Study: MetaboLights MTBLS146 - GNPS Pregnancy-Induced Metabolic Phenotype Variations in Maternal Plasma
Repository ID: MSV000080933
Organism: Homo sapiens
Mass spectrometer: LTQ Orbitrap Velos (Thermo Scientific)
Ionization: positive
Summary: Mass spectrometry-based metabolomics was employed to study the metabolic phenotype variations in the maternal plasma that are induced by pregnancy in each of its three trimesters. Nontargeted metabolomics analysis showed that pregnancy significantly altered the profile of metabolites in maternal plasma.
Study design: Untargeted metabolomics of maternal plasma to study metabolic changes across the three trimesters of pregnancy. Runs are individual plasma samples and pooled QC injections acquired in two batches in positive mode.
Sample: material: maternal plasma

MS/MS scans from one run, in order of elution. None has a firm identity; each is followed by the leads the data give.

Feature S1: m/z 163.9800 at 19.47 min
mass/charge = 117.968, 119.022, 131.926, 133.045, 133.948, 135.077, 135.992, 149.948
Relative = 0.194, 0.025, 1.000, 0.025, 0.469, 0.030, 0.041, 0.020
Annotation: Reads as inorganic or metal-containing ion.

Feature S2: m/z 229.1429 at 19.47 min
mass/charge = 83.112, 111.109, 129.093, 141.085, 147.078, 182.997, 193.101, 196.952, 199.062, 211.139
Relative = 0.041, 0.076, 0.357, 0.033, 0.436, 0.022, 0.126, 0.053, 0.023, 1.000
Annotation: Best ion formula, uncertain: C12H21O4+. Some main peaks are unassigned, so the spectrum may be mixed.

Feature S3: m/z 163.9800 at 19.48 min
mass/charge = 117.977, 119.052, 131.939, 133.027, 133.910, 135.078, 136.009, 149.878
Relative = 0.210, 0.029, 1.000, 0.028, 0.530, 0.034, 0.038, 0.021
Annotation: Reads as inorganic or metal-containing ion. A better scan would help confirm this.

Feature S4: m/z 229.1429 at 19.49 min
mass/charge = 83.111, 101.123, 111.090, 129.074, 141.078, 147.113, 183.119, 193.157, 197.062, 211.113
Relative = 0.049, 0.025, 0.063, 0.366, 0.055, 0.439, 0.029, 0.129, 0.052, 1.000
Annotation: Best ion formula, uncertain: C12H21O4+. A better scan would help confirm this. Some main peaks are unassigned, so the spectrum may be mixed.

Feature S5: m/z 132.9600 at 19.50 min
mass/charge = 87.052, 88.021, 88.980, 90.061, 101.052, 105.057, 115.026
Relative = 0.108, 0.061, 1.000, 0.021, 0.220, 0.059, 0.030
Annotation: Reads as inorganic or metal-containing ion. A better scan would help confirm this.

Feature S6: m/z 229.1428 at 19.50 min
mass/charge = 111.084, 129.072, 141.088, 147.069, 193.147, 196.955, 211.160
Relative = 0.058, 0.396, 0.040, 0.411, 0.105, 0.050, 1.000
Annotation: Best ion formula, uncertain: C12H21O4+. A better scan would help confirm this. Some main peaks are unassigned, so the spectrum may be mixed.

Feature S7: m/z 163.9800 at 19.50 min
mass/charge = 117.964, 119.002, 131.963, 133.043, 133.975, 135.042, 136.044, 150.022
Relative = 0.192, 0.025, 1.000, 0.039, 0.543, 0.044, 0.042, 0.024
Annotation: Reads as inorganic or metal-containing ion. A better scan would help confirm this.

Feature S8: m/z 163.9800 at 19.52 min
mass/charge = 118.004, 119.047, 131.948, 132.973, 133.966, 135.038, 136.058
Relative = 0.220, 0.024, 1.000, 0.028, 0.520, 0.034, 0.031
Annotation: Reads as iron adduct ion (FeC6H6NO+). A better scan would help confirm this.
